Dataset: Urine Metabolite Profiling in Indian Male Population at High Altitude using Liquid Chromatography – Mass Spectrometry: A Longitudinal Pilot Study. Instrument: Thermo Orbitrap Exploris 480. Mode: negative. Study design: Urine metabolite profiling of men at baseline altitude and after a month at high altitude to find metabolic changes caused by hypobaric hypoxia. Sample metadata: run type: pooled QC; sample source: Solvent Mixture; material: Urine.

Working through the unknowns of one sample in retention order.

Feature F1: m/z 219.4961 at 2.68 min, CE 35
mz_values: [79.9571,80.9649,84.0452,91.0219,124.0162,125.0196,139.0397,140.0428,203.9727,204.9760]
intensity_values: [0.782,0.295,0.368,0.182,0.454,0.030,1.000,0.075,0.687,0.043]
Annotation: No confident match or formula.

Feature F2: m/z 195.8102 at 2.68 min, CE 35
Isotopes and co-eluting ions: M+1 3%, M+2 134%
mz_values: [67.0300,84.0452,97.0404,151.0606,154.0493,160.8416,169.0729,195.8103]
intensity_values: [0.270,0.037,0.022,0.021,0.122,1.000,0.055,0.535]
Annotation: Likely inorganic or metal-containing ion. A better scan would help confirm this.

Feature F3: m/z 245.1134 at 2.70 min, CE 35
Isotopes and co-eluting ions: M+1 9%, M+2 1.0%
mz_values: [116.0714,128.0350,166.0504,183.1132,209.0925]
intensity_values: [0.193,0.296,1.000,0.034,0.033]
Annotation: C10H17N2O5-; most likely C10H18N2O5 as [M-H]-. No structure assigned. Class: Carboxylic acids and derivatives. A better scan would help confirm this.
Candidates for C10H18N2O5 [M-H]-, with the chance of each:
- 22% gamma-glutamylvaline, CC(C)C(NC(=O)CCC(N)C(=O)O)C(=O)O
- 5% H-glu-val-oh, CC(C)C(NC(=O)C(N)CCC(=O)O)C(=O)O
- 73% none of these
Fragment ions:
- 116.0714: C5H10NO2- (C5H7NO3 lost)
- 128.0350: C5H6NO3- (C5H11NO2 lost)
- 166.0504: C8H8NO3- (C2H9NO2 lost)

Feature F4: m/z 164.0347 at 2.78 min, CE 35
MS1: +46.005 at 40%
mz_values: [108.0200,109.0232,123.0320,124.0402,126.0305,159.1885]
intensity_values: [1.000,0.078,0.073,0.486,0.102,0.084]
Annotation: Ion formula probably C8H6NO3-. Much of the strong signal is not assigned to this ion.

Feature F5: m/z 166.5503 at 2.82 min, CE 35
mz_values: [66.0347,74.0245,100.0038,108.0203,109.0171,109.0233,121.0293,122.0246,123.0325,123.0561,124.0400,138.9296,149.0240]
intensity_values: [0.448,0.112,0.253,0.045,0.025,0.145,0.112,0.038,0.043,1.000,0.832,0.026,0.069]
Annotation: Unknown.

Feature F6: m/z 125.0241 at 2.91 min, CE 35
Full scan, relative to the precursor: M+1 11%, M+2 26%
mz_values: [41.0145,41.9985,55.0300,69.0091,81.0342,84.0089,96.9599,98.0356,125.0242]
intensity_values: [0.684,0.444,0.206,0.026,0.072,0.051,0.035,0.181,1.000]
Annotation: Composition C6H5O3-; not identified further. May be an in-source fragment. Much of the strong signal is not assigned to this ion.

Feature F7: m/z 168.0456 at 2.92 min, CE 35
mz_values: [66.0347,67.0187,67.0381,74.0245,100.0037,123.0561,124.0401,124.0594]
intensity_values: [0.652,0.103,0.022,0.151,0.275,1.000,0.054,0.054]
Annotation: Low-mass fragments fit 74.0245 C2H4NO2-. Commonly read as 74.0245 (glycinate), though other structures fit.

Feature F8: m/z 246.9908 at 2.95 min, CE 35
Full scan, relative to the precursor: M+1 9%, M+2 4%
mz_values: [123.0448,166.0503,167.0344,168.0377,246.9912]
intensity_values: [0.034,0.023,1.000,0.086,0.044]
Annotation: Likely vanillic acid sulfateacid lactone, COc1cc(C(=O)O)ccc1OS(=O)(=O)O or a close isomer (C8H8O7S, [M-H]-).
Candidates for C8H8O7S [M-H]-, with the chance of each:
- 22% vanillic acid sulfateacid lactone, COc1cc(C(=O)O)ccc1OS(=O)(=O)O
- 10% 4-methoxy-3-(sulfooxy)benzoic acid, COc1ccc(C(=O)O)cc1OS(=O)(=O)O
- 68% none of these
Fragment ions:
- 167.0344: C8H7O4- (SO3 lost)
- 246.9912: C8H7O7S- (precursor)

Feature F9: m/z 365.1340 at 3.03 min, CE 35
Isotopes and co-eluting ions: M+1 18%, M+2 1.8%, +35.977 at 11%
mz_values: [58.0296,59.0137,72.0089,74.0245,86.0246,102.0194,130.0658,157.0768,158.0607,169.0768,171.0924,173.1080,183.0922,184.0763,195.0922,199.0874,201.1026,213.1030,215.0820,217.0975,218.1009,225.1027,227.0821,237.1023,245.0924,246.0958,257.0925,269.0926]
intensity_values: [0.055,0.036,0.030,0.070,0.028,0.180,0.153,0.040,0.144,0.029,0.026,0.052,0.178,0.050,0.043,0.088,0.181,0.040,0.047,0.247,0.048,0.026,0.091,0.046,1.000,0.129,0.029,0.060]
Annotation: Tentatively Tryptophan 2-C-mannoside, NC(Cc1c(C2OC(CO)C(O)C(O)C2O)[nH]c2ccccc12)C(=O)O or a related isomer (C17H22N2O7, [M-H]-).
Candidates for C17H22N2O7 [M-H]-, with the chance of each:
- 39% Tryptophan 2-C-mannoside, NC(Cc1c(C2OC(CO)C(O)C(O)C2O)[nH]c2ccccc12)C(=O)O
- 13% O=C(O)C1Cc2c([nH]c3ccccc23)C(C(O)C(O)C(O)C(O)CO)N1
- 48% none of these
Fragment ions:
- 58.0296: C2H4NO-
- 74.0245: C2H4NO2-
- 102.0194: C3H4NO3-
- 130.0658: C9H8N-
- 157.0768: C10H9N2-
- 158.0607: C10H8NO-
- 173.1080: C11H13N2- (C6H8O7 lost)
- 183.0922: C12H11N2- (C5H10O7 lost)
- 184.0763: C12H10NO- (C5H11NO6 lost)
- 195.0922: C13H11N2- (C4H10O7 lost)
- 199.0874: C12H11N2O- (C5H10O6 lost)
- 201.1026: C12H13N2O- (C5H8O6 lost)
- 215.0820: C12H11N2O2- (C5H10O5 lost)
- 217.0975: C12H13N2O2- (C5H8O5 lost)
- 227.0821: C13H11N2O2- (C4H10O5 lost)
- 237.1023: C15H13N2O- (C2H8O6 lost)
- 245.0924: C13H13N2O3- (C4H8O4 lost)
- 269.0926: C15H13N2O3- (C2H8O4 lost)

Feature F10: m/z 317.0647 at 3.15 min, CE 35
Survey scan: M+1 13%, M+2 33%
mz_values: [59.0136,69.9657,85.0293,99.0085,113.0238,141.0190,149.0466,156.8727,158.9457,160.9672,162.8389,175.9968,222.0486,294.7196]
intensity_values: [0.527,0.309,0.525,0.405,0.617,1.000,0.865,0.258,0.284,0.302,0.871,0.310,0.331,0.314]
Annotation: Ion formula probably C16H13O7-. A better scan would help confirm this.

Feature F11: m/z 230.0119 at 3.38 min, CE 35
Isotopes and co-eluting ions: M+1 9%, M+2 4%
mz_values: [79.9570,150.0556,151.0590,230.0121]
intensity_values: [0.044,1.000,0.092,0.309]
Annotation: Likely Paracetamol sulfate, CC(=O)Nc1ccc(OS(=O)(=O)O)cc1 (C8H9NO5S, [M-H]-).
Candidates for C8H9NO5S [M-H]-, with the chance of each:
- 86% Paracetamol sulfate, CC(=O)Nc1ccc(OS(=O)(=O)O)cc1
- 14% none of these
Fragment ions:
- 150.0556: C8H8NO2- (SO3 lost)
- 230.0121: C8H8NO5S- (precursor)

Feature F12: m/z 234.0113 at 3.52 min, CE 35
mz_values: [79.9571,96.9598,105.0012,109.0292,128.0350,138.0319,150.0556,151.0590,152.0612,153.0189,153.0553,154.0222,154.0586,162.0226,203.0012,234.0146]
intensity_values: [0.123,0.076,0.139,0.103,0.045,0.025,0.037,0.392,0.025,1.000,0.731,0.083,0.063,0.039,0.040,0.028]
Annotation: Unknown. The spectrum may be mixed.

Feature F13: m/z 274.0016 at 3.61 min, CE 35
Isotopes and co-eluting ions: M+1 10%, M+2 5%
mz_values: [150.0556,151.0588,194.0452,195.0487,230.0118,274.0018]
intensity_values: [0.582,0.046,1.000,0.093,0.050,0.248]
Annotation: Likely 4-Hydroxyhippuric acid sulfate, O=C(O)CNC(=O)c1cccc(OS(=O)(=O)O)c1 or a close isomer (C9H9NO7S, [M-H]-).
Candidates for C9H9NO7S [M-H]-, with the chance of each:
- 47% 4-Hydroxyhippuric acid sulfate, O=C(O)CNC(=O)c1cccc(OS(=O)(=O)O)c1
- 53% none of these
Fragment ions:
- 150.0556: C8H8NO2- (CO5S lost)
- 194.0452: C9H8NO4- (SO3 lost)
- 230.0118: C8H8NO5S- (CO2 lost)
- 274.0018: C9H8NO7S- (precursor)

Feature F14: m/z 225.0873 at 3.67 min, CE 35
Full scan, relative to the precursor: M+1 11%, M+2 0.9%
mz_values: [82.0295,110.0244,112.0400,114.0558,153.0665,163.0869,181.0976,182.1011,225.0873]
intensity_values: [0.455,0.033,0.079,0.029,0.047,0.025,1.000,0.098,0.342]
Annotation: Likely PyroGlu-Pro, O=C1CCC(C(=O)N2CCCC2C(=O)O)N1 or a close isomer (C10H14N2O4, [M-H]-). Class: Carboxylic acids and derivatives.
Candidates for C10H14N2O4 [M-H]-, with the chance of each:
- 85% PyroGlu-Pro, O=C1CCC(C(=O)N2CCCC2C(=O)O)N1
- 5% CC1NC(C(=O)N2CCCC2C(=O)O)=CO1
- 10% none of these
Fragment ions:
- 82.0295: C4H4NO- (C6H9NO3 lost)
- 112.0400: C5H6NO2- (C5H7NO2 lost)
- 153.0665: C7H9N2O2- (C3H4O2 lost)
- 181.0976: C9H13N2O2- (CO2 lost)
- 225.0873: C10H13N2O4- (precursor)

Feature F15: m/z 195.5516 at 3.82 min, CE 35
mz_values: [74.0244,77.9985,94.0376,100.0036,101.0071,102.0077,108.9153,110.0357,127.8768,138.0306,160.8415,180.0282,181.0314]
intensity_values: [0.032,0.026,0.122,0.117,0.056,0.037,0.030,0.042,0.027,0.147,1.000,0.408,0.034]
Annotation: Unassigned.

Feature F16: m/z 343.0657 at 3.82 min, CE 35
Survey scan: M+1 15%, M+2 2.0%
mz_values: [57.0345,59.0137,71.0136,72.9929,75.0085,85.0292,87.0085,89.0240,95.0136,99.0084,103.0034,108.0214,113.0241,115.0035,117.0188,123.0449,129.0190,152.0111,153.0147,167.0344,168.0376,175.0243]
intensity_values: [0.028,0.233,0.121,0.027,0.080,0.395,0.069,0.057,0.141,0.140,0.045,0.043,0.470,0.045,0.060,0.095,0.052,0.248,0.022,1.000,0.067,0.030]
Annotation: Tentatively Vanillic acid glucuronide, COc1cc(C(=O)OC2OC(C(=O)O)C(O)C(O)C2O)ccc1O or a related isomer (C14H16O10, [M-H]-).
Fragment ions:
- 59.0137: C2H3O2-
- 71.0136: C3H3O2-
- 75.0085: C2H3O3-
- 85.0292: C4H5O2-
- 87.0085: C3H3O3-
- 89.0240: C3H5O3-
- 95.0136: C5H3O2-
- 99.0084: C4H3O3-
- 103.0034: C3H3O4-
- 113.0241: C5H5O3-
- 115.0035: C4H3O4-
- 117.0188: C4H5O4-
- 123.0449: C7H7O2-
- 129.0190: C5H5O4-
- 152.0111: C7H4O4-•
- 167.0344: C8H7O4- (C6H8O6 lost)

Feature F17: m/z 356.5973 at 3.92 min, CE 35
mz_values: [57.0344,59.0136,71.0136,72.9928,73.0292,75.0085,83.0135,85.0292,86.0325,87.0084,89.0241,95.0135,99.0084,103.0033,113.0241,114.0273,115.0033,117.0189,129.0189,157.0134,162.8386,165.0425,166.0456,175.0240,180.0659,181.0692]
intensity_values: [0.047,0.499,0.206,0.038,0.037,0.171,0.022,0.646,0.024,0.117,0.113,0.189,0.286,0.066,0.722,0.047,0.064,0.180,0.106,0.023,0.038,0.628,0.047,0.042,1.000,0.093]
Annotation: Low-mass fragments fit 129.0189 C5H5O4-, 117.0189 C4H5O4-, 115.0033 C4H3O4-, 113.0241 C5H5O3-, 103.0033 C3H3O4-, 99.0084 C4H3O3-, 95.0135 C5H3O2-, 89.0241 C3H5O3-, 87.0084 C3H3O3-, 85.0292 C4H5O2-, 75.0085 C2H3O3-, 71.0136 C3H3O2-, 59.0136 C2H3O2-. Commonly read as 113.0241 (hexuronic acid or hexose fragment), though other structures fit.

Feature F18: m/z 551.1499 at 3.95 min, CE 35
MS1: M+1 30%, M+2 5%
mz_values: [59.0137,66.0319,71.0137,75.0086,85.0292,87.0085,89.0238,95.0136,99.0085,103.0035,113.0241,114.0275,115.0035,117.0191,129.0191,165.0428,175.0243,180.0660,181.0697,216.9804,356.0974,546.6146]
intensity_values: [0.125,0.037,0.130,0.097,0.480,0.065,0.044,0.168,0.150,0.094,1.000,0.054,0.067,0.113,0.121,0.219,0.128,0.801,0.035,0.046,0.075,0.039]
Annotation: C24H27N2O13-; most likely C24H28N2O13 as [M-H]-. No structure assigned.
Fragment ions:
- 59.0137: C2H3O2-
- 71.0137: C3H3O2-
- 75.0086: C2H3O3-
- 85.0292: C4H5O2-
- 87.0085: C3H3O3-
- 89.0238: C3H5O3-
- 95.0136: C5H3O2-
- 99.0085: C4H3O3-
- 103.0035: C3H3O4-
- 113.0241: C5H5O3-
- 115.0035: C4H3O4-
- 117.0191: C4H5O4-
- 129.0191: C5H5O4-
- 165.0428: C8H7NO3-•
- 175.0243: C6H7O6-
- 180.0660: C9H10NO3-
- 356.0974: C15H18NO9- (C9H9NO4 lost)

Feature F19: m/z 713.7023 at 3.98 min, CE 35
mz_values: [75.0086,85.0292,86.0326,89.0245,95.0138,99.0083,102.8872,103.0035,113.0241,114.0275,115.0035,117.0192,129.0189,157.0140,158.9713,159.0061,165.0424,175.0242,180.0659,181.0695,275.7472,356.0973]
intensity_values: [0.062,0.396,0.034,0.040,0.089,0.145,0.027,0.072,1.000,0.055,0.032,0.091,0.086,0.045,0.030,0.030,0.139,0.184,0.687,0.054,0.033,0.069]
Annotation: Low-mass fragments fit 129.0189 C5H5O4-, 117.0192 C4H5O4-, 113.0241 C5H5O3-, 103.0035 C3H3O4-, 99.0083 C4H3O3-, 95.0138 C5H3O2-, 85.0292 C4H5O2-, 75.0086 C2H3O3-. Commonly read as 113.0241 (hexuronic acid or hexose fragment), though other structures fit.
